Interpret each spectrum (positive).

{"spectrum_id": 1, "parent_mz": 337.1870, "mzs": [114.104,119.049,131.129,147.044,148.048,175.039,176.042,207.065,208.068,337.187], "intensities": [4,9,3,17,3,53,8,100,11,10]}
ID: Tentatively Sinapoylagmatine, COc1cc(C=CC(=O)NCCCCN=C(N)N)cc(OC)c1O (C16H24N4O4, [M+H]+). Likely class: Cinnamic acids and derivatives. Estimated probability 0.66. Elutes at 207 s.
Assigned peaks: 119.049: C8H7O+; 147.044: C9H7O2+; 175.039: C10H7O3+; 207.065: C11H11O4+; 337.187: C16H25N4O4+ precursor
Structure candidates for C16H24N4O4 [M+H]+, most likely first: 66% Sinapoylagmatine, COc1cc(C=CC(=O)NCCCCN=C(N)N)cc(OC)c1O; 34% something else

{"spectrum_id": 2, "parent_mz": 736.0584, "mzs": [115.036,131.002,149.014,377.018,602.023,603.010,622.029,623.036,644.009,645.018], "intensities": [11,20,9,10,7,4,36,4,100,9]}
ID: Candidate ion formulas, none certain: C20H28NNaO25P+ (100% of fragment height). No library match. Elutes at 51 s.

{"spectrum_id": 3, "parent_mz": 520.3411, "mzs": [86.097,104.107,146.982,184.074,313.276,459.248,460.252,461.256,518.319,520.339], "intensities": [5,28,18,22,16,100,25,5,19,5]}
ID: The ion is C26H51NO7P+. This scan alone may not settle the call. Much of the strong signal is not assigned to this ion. Elutes at 422 s.

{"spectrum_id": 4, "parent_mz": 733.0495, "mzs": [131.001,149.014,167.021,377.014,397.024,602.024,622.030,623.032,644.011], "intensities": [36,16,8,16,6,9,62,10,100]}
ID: Candidate ion formulas, none certain: C17H27N4O24P2+ (100% of fragment height). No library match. Elutes at 239 s.

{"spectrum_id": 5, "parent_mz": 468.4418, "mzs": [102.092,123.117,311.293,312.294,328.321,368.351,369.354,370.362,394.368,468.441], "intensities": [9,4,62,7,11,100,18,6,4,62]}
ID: Ion formula probably C29H58NO3+. The call may need more than this one scan. Elutes at 518 s.

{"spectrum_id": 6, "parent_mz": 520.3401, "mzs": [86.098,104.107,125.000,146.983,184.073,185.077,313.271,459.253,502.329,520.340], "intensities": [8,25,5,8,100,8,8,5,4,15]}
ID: A weak lead: LPC 18:2, C26H50NO7P, [M+H]+. Estimated probability 0.54. Elutes at 419 s.
Assigned peaks: 104.107: C5H14NO+; 125.000: C2H6O4P+; 184.073: C5H15NO4P+; 520.340: C26H51NO7P+ precursor

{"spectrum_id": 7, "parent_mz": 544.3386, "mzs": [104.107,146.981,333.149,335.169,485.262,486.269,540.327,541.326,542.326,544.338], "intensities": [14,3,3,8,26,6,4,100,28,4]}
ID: The ion is C26H52NNaO7P+. This scan alone may not settle the call. Much of the strong signal is not assigned to this ion. Elutes at 436 s.

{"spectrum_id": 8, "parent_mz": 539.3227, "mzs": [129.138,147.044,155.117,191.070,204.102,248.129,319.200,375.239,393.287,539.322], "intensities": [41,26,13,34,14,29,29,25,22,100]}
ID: Likely formula C30H42N4O5 ([M+H]+, ion C30H43N4O5+). Estimated probability 0.99. Elutes at 219 s.
Assigned peaks: 147.044: C9H7O2+; 155.117: C8H15N2O+; 191.070: C11H11O3+; 204.102: C12H14NO2+; 248.129: C14H18NO3+; 375.239: C20H31N4O3+; 393.287: C21H37N4O3+; 539.322: C30H43N4O5+ precursor
Structure candidates for C30H42N4O5 [M+H]+, most likely first: 13% COc1ccc(C=CC(=O)N2CCCCNCCCNC(c3ccc(O)cc3)CC(=O)NCCC2)cc1OC (in silico); 87% something else

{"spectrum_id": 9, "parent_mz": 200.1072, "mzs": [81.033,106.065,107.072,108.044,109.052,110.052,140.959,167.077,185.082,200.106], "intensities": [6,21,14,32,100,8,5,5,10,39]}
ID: [M+H]+ of C13H13NO; a weak lead is 3-(4-methylanilino)phenol, Cc1ccc(Nc2cccc(O)c2)cc1 or something close to it. Estimated probability 0.51. Elutes at 342 s.
Assigned peaks: 81.033: C5H5O+; 106.065: C7H8N+ (loss of C6H6O); 107.072: C7H9N+•; 108.044: C6H6NO+ (loss of C7H8); 109.052: C6H7NO+•; 200.106: C13H14NO+ precursor

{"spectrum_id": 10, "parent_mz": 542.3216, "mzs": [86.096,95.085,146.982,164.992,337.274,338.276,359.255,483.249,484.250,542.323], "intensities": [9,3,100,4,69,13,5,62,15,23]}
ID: Likely formula C26H50NO7P ([M+Na]+, ion C26H50NNaO7P+). Likely class: Glycerophospholipids. Estimated probability 1.00. Elutes at 406 s.
Assigned peaks: 86.096: C5H12N+; 146.982: C2H5NaO4P+; 164.992: C2H7NaO5P+; 337.274: C21H37O3+; 359.255: C21H36NaO3+; 483.249: C23H41NaO7P+ (loss of C3H9N); 542.323: C26H50NNaO7P+ precursor

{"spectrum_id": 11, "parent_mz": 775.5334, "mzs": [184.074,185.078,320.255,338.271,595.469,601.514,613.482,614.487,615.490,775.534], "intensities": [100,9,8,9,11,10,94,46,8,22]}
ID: Precursor loses C6H10O5 to 613.482, C6H12O6 to 595.469. Formula: undetermined. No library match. Elutes at 512 s.

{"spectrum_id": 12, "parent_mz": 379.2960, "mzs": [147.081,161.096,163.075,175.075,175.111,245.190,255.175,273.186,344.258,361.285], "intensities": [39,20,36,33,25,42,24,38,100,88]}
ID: Likely formula C22H38N2O3 ([M+H]+, ion C22H39N2O3+). Estimated probability 0.77. Elutes at 327 s.
Assigned peaks: 147.081: C10H11O+; 161.096: C11H13O+; 163.075: C10H11O2+; 175.075: C11H11O2+; 245.190: C17H25O+; 344.258: C22H34NO2+ (loss of H2O + NH3); 361.285: C22H37N2O2+ (loss of H2O)

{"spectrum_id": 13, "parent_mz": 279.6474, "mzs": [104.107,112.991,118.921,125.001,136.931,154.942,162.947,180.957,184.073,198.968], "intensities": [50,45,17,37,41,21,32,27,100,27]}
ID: Formula: undetermined. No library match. Elutes at 412 s.

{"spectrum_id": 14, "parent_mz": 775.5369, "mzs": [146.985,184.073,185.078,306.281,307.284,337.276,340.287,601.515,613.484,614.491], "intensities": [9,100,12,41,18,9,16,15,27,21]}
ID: Precursor loses C6H10O5 to 613.484. Formula: undetermined. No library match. Elutes at 527 s.

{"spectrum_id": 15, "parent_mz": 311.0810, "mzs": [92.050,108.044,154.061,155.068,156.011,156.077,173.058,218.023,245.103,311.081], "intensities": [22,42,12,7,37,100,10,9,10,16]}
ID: Likely Sulfadimethoxine, COc1cc(NS(=O)(=O)c2ccc(N)cc2)nc(OC)n1 (C12H14N4O4S, [M+H]+). Likely class: Benzene and substituted derivatives. Estimated probability 0.79. Elutes at 271 s.
Assigned peaks: 92.050: C6H6N+ (*c1ccc(N)cc1); 108.044: C6H6NO+; 154.061: C6H8N3O2+ (*Nc1cc(OC)nc(OC)n1); 156.011: C6H6NO2S+ (*S(=O)(=O)c1ccc(N)cc1); 156.077: C6H10N3O2+ (*Nc1cc(OC)nc(OC)n1); 218.023: C6H8N3O4S+ (*S(=O)(=O)Nc1cc(OC)nc(OC)n1); 245.103: C12H13N4O2+ (loss of H2O2S); 311.081: C12H15N4O4S+ precursor
Structure candidates for C12H14N4O4S [M+H]+, most likely first: 79% Sulfadimethoxine, COc1cc(NS(=O)(=O)c2ccc(N)cc2)nc(OC)n1; 9% sulphamoprine, COc1cc(OC)nc(NS(=O)(=O)c2ccc(N)cc2)n1; 5% Sulfadoxine, COc1ncnc(NS(=O)(=O)c2ccc(N)cc2)c1OC; 7% something else

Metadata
Source given for the study: food metagenome
Mass spectrometer: maXis
Preparation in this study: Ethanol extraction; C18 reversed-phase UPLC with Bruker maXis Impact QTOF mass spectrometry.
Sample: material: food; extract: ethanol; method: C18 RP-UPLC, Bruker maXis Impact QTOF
Project: ONR - Human Diet - QTOF
Accession: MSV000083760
